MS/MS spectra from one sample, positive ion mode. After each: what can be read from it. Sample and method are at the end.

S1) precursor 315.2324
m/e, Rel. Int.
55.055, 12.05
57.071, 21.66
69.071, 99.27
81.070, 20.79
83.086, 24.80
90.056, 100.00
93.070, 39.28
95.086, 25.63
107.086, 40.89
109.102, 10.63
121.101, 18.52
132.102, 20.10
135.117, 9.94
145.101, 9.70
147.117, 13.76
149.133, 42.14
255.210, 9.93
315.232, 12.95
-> By mass alone: 149.133 C11H17+, 145.101 C11H13+, 109.102 C8H13+, 107.086 C8H11+, 95.086 C7H11+, 93.070 C7H9+, 90.056 C3H8NO2+, 83.086 C6H11+, 81.070 C6H9+, 69.071 C5H9+, 57.071 C4H9+, 55.055 C4H7+. Eluted at 414 s.

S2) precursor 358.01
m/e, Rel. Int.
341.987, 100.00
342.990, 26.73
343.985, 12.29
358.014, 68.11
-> Reads as inorganic or metal-containing ion. (p = 0.80). Eluted at 412 s.

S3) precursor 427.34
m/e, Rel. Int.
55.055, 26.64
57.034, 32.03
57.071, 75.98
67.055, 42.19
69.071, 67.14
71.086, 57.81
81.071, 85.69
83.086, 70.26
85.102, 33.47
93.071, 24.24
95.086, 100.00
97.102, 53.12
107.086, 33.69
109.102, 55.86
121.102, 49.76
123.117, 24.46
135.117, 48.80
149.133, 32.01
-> By mass alone: 149.133 C11H17+, 109.102 C8H13+, 107.086 C8H11+, 97.102 C7H13+, 95.086 C7H11+, 93.071 C7H9+, 85.102 C6H13+, 83.086 C6H11+, 81.071 C6H9+, 71.086 C5H11+, 69.071 C5H9+, 67.055 C5H7+, 57.071 C4H9+, 57.034 C3H5O+, 55.055 C4H7+. Eluted at 418 s.

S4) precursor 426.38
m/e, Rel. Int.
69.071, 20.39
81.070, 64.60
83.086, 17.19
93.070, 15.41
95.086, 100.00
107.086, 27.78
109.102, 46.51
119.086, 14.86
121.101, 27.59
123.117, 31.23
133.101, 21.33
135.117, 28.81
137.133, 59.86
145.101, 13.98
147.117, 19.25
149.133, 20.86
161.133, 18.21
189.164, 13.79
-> By mass alone: 161.133 C12H17+, 149.133 C11H17+, 145.101 C11H13+, 137.133 C10H17+, 119.086 C9H11+, 109.102 C8H13+, 107.086 C8H11+, 95.086 C7H11+, 93.070 C7H9+, 83.086 C6H11+, 81.070 C6H9+, 69.071 C5H9+. Eluted at 416 s.

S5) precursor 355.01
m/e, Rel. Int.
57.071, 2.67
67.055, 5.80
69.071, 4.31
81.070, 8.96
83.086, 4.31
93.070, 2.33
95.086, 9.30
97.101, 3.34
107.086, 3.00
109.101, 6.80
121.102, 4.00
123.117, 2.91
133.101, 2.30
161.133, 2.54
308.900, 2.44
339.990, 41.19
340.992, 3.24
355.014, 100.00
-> By mass alone: 109.101 C8H13+, 107.086 C8H11+, 97.101 C7H13+, 95.086 C7H11+, 93.070 C7H9+, 83.086 C6H11+, 81.070 C6H9+, 69.071 C5H9+, 67.055 C5H7+, 57.071 C4H9+. Eluted at 414 s.

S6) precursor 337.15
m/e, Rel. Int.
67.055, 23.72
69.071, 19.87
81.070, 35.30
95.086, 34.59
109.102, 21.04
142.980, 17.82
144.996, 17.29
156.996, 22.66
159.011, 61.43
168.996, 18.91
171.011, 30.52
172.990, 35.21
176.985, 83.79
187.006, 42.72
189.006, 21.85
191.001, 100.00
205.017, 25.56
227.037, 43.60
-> By mass alone: 109.102 C8H13+, 95.086 C7H11+, 81.070 C6H9+, 69.071 C5H9+, 67.055 C5H7+. Eluted at 414 s.

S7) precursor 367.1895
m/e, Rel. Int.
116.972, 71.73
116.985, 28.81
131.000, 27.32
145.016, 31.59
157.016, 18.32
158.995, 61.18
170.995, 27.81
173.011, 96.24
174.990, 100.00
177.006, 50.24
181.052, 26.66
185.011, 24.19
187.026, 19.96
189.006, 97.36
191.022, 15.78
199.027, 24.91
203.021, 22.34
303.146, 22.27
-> Unknown. Eluted at 422 s.

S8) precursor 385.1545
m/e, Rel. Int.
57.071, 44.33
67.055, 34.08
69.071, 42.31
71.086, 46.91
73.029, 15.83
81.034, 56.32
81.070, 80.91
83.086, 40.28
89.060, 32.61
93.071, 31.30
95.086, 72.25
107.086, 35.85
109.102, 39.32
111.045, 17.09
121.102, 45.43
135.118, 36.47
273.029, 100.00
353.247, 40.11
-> By mass alone: 111.045 C6H7O2+, 109.102 C8H13+, 107.086 C8H11+, 95.086 C7H11+, 93.071 C7H9+, 89.060 C4H9O2+, 83.086 C6H11+, 81.070 C6H9+, 81.034 C5H5O+, 73.029 C3H5O2+, 71.086 C5H11+, 69.071 C5H9+, 67.055 C5H7+, 57.071 C4H9+. Commonly read as 89.060 (polyethylene glycol unit), though other structures fit. Eluted at 410 s.

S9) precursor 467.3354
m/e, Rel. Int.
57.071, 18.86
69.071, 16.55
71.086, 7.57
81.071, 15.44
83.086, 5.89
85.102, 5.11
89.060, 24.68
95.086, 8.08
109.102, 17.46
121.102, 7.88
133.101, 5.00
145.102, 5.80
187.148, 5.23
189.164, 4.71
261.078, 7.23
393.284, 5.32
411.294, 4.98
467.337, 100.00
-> By mass alone: 145.102 C11H13+, 109.102 C8H13+, 95.086 C7H11+, 89.060 C4H9O2+, 85.102 C6H13+, 83.086 C6H11+, 81.071 C6H9+, 71.086 C5H11+, 69.071 C5H9+, 57.071 C4H9+. Commonly read as 89.060 (polyethylene glycol unit), though other structures fit. Eluted at 418 s.

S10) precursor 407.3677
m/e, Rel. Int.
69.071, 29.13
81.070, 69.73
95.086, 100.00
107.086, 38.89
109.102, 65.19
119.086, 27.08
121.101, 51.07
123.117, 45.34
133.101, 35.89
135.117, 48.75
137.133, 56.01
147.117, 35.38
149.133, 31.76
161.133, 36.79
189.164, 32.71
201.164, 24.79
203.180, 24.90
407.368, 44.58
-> By mass alone: 161.133 C12H17+, 149.133 C11H17+, 137.133 C10H17+, 119.086 C9H11+, 109.102 C8H13+, 107.086 C8H11+, 95.086 C7H11+, 81.070 C6H9+, 69.071 C5H9+. Eluted at 416 s.

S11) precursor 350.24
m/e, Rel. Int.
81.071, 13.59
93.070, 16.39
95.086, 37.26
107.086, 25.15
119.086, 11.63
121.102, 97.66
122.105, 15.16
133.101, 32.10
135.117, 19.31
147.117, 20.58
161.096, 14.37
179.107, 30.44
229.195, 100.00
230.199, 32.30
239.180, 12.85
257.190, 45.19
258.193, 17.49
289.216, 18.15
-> Best ion formula, uncertain: C21H33O4+. What was isolated is the M+1 isotope of that ion. (p = 0.79). Eluted at 424 s.

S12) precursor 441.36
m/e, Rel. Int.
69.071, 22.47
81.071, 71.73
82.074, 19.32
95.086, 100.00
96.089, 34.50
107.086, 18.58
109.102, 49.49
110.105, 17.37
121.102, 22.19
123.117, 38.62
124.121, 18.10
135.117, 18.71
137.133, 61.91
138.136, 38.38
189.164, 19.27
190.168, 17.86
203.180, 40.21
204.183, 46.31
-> By mass alone: 137.133 C10H17+, 109.102 C8H13+, 107.086 C8H11+, 95.086 C7H11+, 81.071 C6H9+, 69.071 C5H9+. Eluted at 423 s.

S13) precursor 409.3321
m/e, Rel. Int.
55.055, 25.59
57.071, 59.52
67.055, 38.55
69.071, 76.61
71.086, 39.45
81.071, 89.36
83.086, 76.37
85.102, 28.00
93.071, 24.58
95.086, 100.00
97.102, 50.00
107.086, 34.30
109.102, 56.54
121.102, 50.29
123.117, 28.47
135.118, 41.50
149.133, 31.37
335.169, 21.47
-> By mass alone: 149.133 C11H17+, 109.102 C8H13+, 107.086 C8H11+, 97.102 C7H13+, 95.086 C7H11+, 93.071 C7H9+, 85.102 C6H13+, 83.086 C6H11+, 81.071 C6H9+, 71.086 C5H11+. Eluted at 419 s.

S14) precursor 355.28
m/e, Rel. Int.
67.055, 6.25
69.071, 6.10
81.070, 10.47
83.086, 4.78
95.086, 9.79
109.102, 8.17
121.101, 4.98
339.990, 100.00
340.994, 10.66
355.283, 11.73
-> By mass alone: 109.102 C8H13+, 95.086 C7H11+, 81.070 C6H9+, 69.071 C5H9+, 67.055 C5H7+. Eluted at 413 s.

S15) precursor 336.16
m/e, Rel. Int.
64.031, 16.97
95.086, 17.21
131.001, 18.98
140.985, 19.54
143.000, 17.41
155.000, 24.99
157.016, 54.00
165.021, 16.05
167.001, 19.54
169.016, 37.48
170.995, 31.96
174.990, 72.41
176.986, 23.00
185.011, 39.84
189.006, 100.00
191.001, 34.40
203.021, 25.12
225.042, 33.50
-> Reads as metal adduct ion. (p = 0.64). Eluted at 415 s.

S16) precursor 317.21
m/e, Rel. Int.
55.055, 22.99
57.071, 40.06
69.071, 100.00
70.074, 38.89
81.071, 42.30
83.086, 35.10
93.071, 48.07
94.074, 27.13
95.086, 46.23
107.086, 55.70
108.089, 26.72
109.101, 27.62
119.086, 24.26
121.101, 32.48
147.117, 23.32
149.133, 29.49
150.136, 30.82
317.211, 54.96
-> By mass alone: 149.133 C11H17+, 119.086 C9H11+, 109.101 C8H13+, 107.086 C8H11+, 95.086 C7H11+, 93.071 C7H9+, 83.086 C6H11+, 81.071 C6H9+, 69.071 C5H9+, 57.071 C4H9+, 55.055 C4H7+. Eluted at 415 s.

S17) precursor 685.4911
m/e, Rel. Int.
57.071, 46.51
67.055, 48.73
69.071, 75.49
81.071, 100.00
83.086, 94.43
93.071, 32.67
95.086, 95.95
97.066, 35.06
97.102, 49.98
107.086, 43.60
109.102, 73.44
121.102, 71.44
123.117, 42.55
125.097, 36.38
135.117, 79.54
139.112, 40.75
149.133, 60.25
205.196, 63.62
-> By mass alone: 149.133 C11H17+, 139.112 C9H15O+, 125.097 C8H13O+, 109.102 C8H13+, 107.086 C8H11+, 97.102 C7H13+, 97.066 C6H9O+, 95.086 C7H11+, 93.071 C7H9+, 83.086 C6H11+, 81.071 C6H9+, 69.071 C5H9+, 67.055 C5H7+, 57.071 C4H9+. Eluted at 423 s.

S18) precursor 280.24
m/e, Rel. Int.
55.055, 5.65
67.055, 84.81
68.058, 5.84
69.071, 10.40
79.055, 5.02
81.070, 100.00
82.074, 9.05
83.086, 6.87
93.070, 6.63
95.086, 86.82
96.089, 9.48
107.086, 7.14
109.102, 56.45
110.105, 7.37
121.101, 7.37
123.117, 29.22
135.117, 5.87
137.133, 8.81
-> By mass alone: 137.133 C10H17+, 109.102 C8H13+, 107.086 C8H11+, 95.086 C7H11+, 93.070 C7H9+, 83.086 C6H11+, 81.070 C6H9+, 79.055 C6H7+, 69.071 C5H9+, 67.055 C5H7+, 55.055 C4H7+. Eluted at 414 s.

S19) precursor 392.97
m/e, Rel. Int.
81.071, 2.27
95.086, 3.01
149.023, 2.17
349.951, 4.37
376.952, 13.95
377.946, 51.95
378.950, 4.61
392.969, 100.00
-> Reads as inorganic or metal-containing ion. (p = 0.80). Eluted at 417 s.

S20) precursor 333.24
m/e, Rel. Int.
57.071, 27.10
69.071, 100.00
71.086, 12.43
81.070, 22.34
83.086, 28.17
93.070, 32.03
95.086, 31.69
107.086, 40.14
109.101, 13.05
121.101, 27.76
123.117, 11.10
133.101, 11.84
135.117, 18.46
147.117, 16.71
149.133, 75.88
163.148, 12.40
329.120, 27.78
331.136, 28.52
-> By mass alone: 163.148 C12H19+, 149.133 C11H17+, 109.101 C8H13+, 107.086 C8H11+, 95.086 C7H11+, 93.070 C7H9+, 83.086 C6H11+, 81.070 C6H9+, 71.086 C5H11+, 69.071 C5H9+, 57.071 C4H9+. Eluted at 414 s.

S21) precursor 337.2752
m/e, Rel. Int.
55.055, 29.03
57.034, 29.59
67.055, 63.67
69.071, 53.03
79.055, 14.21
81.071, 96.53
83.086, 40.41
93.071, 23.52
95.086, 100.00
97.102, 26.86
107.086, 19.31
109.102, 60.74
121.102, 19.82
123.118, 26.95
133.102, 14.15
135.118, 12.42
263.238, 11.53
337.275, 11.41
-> By mass alone: 109.102 C8H13+, 107.086 C8H11+, 97.102 C7H13+, 95.086 C7H11+, 93.071 C7H9+, 83.086 C6H11+, 81.071 C6H9+, 79.055 C6H7+. Eluted at 419 s.

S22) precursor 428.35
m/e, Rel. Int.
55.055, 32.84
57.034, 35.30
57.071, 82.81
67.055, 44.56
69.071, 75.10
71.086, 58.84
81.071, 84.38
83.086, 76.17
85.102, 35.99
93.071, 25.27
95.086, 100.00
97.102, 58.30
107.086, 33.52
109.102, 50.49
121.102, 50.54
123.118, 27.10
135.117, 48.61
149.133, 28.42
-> By mass alone: 149.133 C11H17+, 109.102 C8H13+, 107.086 C8H11+, 97.102 C7H13+, 95.086 C7H11+, 93.071 C7H9+, 85.102 C6H13+, 83.086 C6H11+, 81.071 C6H9+, 71.086 C5H11+, 69.071 C5H9+, 67.055 C5H7+. Eluted at 419 s.

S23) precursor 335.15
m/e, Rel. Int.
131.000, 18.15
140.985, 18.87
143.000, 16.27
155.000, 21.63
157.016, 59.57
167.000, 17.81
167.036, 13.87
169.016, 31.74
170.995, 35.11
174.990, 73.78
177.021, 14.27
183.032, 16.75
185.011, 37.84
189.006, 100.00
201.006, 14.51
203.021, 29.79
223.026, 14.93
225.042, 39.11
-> Reads as nickel adduct ion (NiC16H27N3O+). (p = 0.84). Eluted at 414 s.

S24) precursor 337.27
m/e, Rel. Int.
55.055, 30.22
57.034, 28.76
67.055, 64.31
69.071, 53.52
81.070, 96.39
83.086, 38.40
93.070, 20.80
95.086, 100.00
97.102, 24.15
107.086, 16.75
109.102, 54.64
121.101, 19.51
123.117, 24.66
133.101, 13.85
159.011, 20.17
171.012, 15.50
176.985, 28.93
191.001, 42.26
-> By mass alone: 109.102 C8H13+, 107.086 C8H11+, 97.102 C7H13+, 95.086 C7H11+, 93.070 C7H9+, 83.086 C6H11+, 81.070 C6H9+, 69.071 C5H9+, 67.055 C5H7+, 57.034 C3H5O+, 55.055 C4H7+. Eluted at 413 s.

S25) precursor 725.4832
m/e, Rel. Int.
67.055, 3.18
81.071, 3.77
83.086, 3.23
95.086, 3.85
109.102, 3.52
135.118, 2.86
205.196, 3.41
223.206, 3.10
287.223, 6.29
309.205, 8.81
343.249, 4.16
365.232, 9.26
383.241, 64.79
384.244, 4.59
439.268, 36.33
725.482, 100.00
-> By mass alone: 109.102 C8H13+, 95.086 C7H11+, 81.071 C6H9+. Eluted at 423 s.

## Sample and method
Sample origin: Euphorbiaceae
Acquired on: Q-Exactive Plus
Preparation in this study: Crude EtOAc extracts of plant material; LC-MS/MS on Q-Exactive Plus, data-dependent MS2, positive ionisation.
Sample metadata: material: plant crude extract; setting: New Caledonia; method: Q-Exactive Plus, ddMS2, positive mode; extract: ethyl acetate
Project: New Caledonian Euphorbiaceae part2
